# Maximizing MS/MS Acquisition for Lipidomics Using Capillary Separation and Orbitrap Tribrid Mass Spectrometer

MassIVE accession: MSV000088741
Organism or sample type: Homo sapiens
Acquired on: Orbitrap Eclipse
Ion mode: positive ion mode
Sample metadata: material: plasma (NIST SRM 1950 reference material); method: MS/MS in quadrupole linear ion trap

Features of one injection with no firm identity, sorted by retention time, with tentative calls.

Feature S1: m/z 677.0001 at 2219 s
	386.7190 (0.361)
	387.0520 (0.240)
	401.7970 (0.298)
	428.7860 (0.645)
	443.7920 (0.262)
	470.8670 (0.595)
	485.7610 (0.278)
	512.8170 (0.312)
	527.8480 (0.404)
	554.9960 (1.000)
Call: Likely inorganic or metal-containing ion.

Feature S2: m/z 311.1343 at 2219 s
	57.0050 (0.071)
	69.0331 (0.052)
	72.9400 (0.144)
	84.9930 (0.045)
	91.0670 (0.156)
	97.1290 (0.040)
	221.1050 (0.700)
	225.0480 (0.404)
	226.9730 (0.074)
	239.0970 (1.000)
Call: Likely siloxane background ion. This scan alone may not settle the call.

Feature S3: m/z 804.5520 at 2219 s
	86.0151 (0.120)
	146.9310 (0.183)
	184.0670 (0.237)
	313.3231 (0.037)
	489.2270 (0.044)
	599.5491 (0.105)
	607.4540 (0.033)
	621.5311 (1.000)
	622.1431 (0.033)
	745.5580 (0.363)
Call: C44H80NNaO8P+; most likely C44H80NO8P as [M+Na]+. No structure assigned. This scan alone may not settle the call.

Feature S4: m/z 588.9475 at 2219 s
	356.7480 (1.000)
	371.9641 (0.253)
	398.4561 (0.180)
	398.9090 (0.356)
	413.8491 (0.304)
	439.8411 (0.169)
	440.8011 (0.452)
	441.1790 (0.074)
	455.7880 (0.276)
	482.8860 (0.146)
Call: Likely inorganic or metal-containing ion.

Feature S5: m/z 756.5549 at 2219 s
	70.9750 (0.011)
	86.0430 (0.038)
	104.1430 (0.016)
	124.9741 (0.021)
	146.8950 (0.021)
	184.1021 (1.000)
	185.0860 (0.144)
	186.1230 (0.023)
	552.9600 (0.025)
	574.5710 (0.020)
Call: Composition C42H79NO8P+; not identified further. This scan alone may not settle the call.

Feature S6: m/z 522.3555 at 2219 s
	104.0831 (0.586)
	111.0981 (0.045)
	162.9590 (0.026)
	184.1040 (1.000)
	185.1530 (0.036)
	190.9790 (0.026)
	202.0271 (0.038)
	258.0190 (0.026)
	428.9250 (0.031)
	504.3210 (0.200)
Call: Best ion formula, uncertain: C26H53NO7P+.

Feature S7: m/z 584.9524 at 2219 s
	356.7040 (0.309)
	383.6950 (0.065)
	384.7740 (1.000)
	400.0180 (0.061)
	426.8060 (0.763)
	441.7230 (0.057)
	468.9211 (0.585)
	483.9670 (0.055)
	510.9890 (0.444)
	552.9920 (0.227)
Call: Likely inorganic or metal-containing ion.

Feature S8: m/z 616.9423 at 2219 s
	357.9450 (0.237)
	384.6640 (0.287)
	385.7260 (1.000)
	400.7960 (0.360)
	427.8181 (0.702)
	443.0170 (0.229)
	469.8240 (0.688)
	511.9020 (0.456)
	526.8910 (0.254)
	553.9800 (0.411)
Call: Likely inorganic or metal-containing ion.

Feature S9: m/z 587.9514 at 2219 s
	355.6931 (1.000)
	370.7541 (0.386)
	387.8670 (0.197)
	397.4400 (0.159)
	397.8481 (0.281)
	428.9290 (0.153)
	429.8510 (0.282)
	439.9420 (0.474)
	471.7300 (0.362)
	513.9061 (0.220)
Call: Likely inorganic or metal-containing ion.

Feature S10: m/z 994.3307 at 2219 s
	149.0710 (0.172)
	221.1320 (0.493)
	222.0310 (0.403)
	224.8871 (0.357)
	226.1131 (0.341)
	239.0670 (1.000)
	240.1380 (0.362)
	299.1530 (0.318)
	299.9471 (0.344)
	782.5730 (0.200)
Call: Likely siloxane background ion. This scan alone may not settle the call.

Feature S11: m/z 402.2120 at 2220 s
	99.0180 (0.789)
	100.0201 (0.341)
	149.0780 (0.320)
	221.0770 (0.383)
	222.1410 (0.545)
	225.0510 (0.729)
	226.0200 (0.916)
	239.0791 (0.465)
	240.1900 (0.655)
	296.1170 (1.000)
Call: Likely siloxane background ion. This scan alone may not settle the call.

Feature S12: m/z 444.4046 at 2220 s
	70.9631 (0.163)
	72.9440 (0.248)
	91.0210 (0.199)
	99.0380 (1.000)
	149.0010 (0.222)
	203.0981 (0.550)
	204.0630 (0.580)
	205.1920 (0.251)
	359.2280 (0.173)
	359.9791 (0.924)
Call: Composition C26H54NO4+; not identified further. This scan alone may not settle the call. Much of the strong signal is not assigned to this ion.

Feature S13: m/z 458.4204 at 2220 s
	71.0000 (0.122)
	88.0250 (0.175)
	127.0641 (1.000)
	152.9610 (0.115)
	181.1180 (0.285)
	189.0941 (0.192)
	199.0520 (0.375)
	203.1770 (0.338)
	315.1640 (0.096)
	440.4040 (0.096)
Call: Best ion formula, uncertain: C27H56NO4+. This scan alone may not settle the call.

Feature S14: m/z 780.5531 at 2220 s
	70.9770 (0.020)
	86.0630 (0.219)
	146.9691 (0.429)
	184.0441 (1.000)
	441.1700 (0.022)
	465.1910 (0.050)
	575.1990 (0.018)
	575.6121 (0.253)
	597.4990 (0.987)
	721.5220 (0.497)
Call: Best ion formula, uncertain: C44H79NO8P+.

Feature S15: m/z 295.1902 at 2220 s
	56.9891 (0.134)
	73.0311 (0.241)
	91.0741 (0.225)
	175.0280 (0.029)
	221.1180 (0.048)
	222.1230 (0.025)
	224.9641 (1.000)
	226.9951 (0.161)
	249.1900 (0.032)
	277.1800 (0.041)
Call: Likely siloxane background ion. This scan alone may not settle the call.

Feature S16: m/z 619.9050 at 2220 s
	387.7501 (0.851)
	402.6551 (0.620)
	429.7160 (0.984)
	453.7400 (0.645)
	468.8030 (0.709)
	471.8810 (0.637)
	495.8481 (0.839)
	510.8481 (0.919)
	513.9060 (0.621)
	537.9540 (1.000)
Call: Likely inorganic or metal-containing ion.

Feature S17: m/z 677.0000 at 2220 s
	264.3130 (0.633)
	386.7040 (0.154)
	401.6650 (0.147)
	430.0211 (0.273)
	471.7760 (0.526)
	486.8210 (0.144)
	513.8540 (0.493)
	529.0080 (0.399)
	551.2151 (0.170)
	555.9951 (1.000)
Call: Likely inorganic or metal-containing ion. This scan alone may not settle the call.

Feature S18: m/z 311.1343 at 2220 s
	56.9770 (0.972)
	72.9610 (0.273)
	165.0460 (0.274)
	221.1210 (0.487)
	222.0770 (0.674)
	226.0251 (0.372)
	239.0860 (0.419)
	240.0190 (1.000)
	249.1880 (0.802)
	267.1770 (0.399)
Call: Likely siloxane background ion. This scan alone may not settle the call.

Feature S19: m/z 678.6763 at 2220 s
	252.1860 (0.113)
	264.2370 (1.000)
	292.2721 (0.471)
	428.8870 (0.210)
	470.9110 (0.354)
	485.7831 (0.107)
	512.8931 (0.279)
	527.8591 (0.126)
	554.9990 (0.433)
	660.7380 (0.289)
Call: Best ion formula, uncertain: C44H88NO3+. Much of the strong signal is not assigned to this ion.

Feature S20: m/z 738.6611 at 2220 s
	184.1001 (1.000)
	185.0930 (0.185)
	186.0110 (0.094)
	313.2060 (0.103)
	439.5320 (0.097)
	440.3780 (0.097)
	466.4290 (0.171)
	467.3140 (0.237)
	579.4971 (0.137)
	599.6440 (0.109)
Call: Best ion formula, uncertain: C45H88NO6+. Much of the strong signal is not assigned to this ion.

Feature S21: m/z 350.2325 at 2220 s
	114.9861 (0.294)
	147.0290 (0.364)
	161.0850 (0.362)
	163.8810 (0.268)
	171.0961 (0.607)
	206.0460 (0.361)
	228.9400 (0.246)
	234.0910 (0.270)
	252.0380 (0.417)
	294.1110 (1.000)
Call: Best ion formula, uncertain: C20H32NO4+. This scan alone may not settle the call. Much of the strong signal is not assigned to this ion.

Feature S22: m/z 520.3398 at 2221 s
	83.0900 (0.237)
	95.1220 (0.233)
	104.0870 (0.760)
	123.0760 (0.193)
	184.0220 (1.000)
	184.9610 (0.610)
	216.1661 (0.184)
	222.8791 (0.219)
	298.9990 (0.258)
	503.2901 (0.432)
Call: Composition C26H51NO7P+; not identified further. This scan alone may not settle the call. Much of the strong signal is not assigned to this ion.

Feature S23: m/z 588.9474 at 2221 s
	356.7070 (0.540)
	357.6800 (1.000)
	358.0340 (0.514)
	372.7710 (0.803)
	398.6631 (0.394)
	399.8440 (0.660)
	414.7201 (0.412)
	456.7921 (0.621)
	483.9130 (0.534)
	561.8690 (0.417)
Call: Likely inorganic or metal-containing ion.

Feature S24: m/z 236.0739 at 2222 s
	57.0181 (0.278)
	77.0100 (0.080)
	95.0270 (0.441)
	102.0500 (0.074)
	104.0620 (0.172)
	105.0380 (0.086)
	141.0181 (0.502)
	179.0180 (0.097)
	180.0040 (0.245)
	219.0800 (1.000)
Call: No annotation.

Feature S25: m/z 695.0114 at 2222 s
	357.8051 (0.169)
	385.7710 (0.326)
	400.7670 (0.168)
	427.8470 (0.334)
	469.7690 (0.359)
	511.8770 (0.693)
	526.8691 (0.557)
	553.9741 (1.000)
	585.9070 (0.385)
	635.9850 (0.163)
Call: Likely inorganic or metal-containing ion.

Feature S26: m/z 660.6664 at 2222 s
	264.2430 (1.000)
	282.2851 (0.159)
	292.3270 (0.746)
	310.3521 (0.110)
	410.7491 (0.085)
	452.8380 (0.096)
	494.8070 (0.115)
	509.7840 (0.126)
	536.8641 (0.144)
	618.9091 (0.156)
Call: A weak lead: Cer 44:1;O2, C44H87NO3, [M+H-H2O]+. Much of the strong signal is not assigned to this ion.

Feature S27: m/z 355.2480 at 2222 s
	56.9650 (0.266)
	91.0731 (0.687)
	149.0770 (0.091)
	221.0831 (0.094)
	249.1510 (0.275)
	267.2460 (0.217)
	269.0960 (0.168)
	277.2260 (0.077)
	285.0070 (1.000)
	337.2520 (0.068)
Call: Likely siloxane background ion. This scan alone may not settle the call.

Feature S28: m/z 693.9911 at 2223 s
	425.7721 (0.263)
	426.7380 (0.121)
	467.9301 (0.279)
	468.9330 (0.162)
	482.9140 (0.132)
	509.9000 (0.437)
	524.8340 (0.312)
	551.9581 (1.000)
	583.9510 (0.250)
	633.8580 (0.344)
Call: Likely inorganic or metal-containing ion.

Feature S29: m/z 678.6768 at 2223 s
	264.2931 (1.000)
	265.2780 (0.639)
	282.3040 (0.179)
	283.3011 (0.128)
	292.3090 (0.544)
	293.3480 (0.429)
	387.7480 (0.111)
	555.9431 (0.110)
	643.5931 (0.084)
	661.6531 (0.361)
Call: Composition C44H88NO3+; not identified further. This scan alone may not settle the call. Much of the strong signal is not assigned to this ion.

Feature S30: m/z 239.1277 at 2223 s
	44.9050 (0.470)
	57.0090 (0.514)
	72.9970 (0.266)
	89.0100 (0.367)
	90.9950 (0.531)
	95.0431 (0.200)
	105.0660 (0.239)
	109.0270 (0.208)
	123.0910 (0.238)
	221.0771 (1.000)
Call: Not annotated.

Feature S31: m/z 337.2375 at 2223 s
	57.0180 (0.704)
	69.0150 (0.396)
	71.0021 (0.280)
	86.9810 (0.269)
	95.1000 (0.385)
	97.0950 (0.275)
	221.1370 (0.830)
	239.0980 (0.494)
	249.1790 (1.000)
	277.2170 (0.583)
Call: Best ion formula, uncertain: C20H33O4+. Much of the strong signal is not assigned to this ion.

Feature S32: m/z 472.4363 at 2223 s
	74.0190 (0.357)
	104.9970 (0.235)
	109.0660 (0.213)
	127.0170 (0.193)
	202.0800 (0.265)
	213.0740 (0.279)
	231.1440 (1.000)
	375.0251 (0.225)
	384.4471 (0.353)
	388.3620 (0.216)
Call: Best ion formula, uncertain: C28H58NO4+. Much of the strong signal is not assigned to this ion.

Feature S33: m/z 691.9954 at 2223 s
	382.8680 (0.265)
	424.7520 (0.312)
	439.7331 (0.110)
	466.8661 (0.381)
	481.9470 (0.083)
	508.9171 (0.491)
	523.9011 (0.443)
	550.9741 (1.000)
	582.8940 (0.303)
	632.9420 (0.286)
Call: Likely inorganic or metal-containing ion.

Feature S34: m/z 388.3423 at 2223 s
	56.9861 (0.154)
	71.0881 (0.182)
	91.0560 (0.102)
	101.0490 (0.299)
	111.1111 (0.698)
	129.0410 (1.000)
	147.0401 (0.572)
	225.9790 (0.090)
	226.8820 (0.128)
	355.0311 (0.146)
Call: Best ion formula, uncertain: C22H46NO4+. Much of the strong signal is not assigned to this ion.
